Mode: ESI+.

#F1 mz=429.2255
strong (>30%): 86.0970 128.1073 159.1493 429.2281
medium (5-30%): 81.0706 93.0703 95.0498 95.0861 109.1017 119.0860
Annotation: Small ions: 159.1493 C8H19N2O+, 128.1073 C7H14NO+, 119.0860 C9H11+, 109.1017 C8H13+, 95.0861 C7H11+, 95.0498 C6H7O+, 93.0703 C7H9+, 86.0970 C5H12N+, 81.0706 C6H9+. Candidate ion formulas, none certain: C21H29N6O4+, score 0.09. RT 9.2 min.

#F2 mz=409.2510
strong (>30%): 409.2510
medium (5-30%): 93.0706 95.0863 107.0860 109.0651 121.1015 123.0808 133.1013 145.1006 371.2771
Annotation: Small ions: 123.0808 C8H11O+, 121.1015 C9H13+, 109.0651 C7H9O+, 107.0860 C8H11+, 93.0706 C7H9+. RT 8.6 min.

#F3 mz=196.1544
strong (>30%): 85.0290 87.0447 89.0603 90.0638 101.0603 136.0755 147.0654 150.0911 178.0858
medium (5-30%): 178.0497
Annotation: Best ion formula, uncertain: C8H22NO4+. RT 1.0 min.

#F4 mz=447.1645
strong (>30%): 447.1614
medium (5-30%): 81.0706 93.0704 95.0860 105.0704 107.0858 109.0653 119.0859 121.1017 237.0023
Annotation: Small ions: 121.1017 C9H13+, 119.0859 C9H11+, 109.0653 C7H9O+, 107.0858 C8H11+, 105.0704 C8H9+, 95.0860 C7H11+, 93.0704 C7H9+, 81.0706 C6H9+. RT 8.3 min.

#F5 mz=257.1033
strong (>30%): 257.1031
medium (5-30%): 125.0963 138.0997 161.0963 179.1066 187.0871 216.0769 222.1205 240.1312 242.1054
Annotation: Best ion formula, uncertain: C13H13N4O2+. The call may need more than this one scan. RT 6.1 min.

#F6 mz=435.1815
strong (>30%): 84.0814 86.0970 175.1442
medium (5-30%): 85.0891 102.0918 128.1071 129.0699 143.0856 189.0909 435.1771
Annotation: Small ions: 143.0856 C11H11+, 129.0699 C10H9+, 128.1071 C7H14NO+, 102.0918 C5H12NO+, 86.0970 C5H12N+, 84.0814 C5H10N+. Candidate ion formulas, none certain: C27H23N4O2+, score 0.43. RT 6.6 min.

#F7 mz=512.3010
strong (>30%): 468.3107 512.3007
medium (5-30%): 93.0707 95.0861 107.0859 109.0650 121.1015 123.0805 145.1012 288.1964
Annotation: Best ion formula, uncertain: C30H42NO6+. Estimated probability 0.54. RT 7.6 min.
Possible structures for C30H38O6 [M+NH4]+ (probability): Dysobinin, CC(=O)OC1C2C(C)(C)C(=O)C=CC2(C)C2CCC3(C)C(=CCC3c3ccoc3)C2(C)C1OC(C)=O 0.18; something else 0.82
Assigned peaks: 512.3007 C30H42NO6+ precursor; 468.3107 C29H42NO4+ (CO2 lost); 288.1964 C18H26NO2+; 123.0805 C8H11O+; 121.1015 C9H13+; 109.0650 C7H9O+; 107.0859 C8H11+; 95.0861 C7H11+; 93.0707 C7H9+

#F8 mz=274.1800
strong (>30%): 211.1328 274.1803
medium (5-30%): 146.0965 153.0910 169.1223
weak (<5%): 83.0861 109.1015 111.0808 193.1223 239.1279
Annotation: Small ions: 169.1223 C10H17O2+, 146.0965 C10H12N+, 111.0808 C7H11O+, 83.0861 C6H11+. RT 4.5 min.

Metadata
Source given for the study: environmental samples
Acquired on: Q Exactive
Preparation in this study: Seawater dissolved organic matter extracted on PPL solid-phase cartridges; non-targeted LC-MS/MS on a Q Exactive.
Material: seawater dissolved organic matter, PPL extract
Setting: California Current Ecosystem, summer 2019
Extract: PPL solid-phase extraction
Study: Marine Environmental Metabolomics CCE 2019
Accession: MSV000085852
